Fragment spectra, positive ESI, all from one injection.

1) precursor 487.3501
55.022; 16 / 70.066; 22 [C4H8N+] / 75.971; 21 / 82.917; 26 / 158.093; 70 [C6H12N3O2+] / 175.119; 27 [C6H15N4O2+] / 312.195; 26 [C17H28O5+•] / 329.218; 170 [C15H29N4O4+] / 336.791; 36 / 336.830; 96 / 369.251; 28 [C18H33N4O4+] / 451.329; 45 [C24H43N4O4+ loss of 2 H2O] / 469.338; 177 [C24H45N4O5+ loss of H2O] / 487.349; 999 [C24H47N4O6+ (precursor)]
-> C24H47N4O6+; most likely C24H46N4O6 as [M+H]+. No structure assigned. Confidence 0.79. Observed at 5.0 min.

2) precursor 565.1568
85.029; 129 [C4H5O2+] / 109.028; 95 [C6H5O2+] / 127.039; 155 [C6H7O3+] / 317.065; 999 [C16H13O7+] / 325.071; 282 [C18H13O6+] / 336.832; 275 / 337.072; 186 [C19H13O6+] / 349.070; 160 / 379.081; 371 / 391.081; 374 / 397.092; 112 [C21H17O8+] / 409.091; 587 / 427.102; 740 [C22H19O9+] / 433.095; 142 / 445.091; 111 [C25H17O8+] / 475.108; 100 [C19H23O14+ loss of C7H6] / 481.113; 223 [C25H21O10+ loss of CH8O4] / 493.112; 137 [C26H21O10+ loss of H8O4] / 499.122; 156 [C25H23O11+ loss of CH6O3] / 511.123; 357 [C26H23O11+ loss of 3 H2O] / 529.135; 212 [C26H25O12+ loss of 2 H2O] / 547.145; 136 [C26H27O13+ loss of H2O]
-> C26H29O14+; most likely C26H28O14 as [M+H]+. No structure assigned. Class: Flavonoids. Confidence 0.96. Observed at 5.0 min.
Chance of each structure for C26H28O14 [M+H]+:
- Isoschaftoside, O=c1cc(-c2ccc(O)cc2)oc2c(C3OC(CO)C(O)C(O)C3O)c(O)c(C3OCC(O)C(O)C3O)c(O)c12: 0.07
- Schaftoside, O=c1cc(-c2ccc(O)cc2)oc2c(C3OCC(O)C(O)C3O)c(O)c(C3OC(CO)C(O)C(O)C3O)c(O)c12: 0.05
- something else: 0.88

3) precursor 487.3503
63.886; 10 / 66.042; 10 / 70.066; 21 [C4H8N+] / 89.051; 12 / 112.087; 18 [C5H10N3+] / 115.087; 19 [C5H11N2O+] / 116.071; 16 [C5H10NO2+] / 158.092; 41 [C6H12N3O2+] / 175.119; 44 [C6H15N4O2+] / 180.797; 13 / 264.171; 13 [C14H22N3O2+] / 269.185; 15 [C14H25N2O3+] / 312.192; 36 [C15H26N3O4+] / 329.218; 149 [C15H29N4O4+] / 336.799; 25 / 336.840; 47 / 451.328; 50 [C24H43N4O4+ loss of 2 H2O] / 469.338; 149 [C24H45N4O5+ loss of H2O] / 487.349; 999 [C24H47N4O6+ (precursor)]
-> C24H47N4O6+; most likely C24H46N4O6 as [M+H]+. No structure assigned. Class: Carboxylic acids and derivatives. Confidence 0.80. Observed at 5.0 min.

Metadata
Organism: Glycine max
MS platform: Orbitrap Fusion
Setting: botanical garden, adult live plants
Data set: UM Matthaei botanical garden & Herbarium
Keywords: Plant peptides
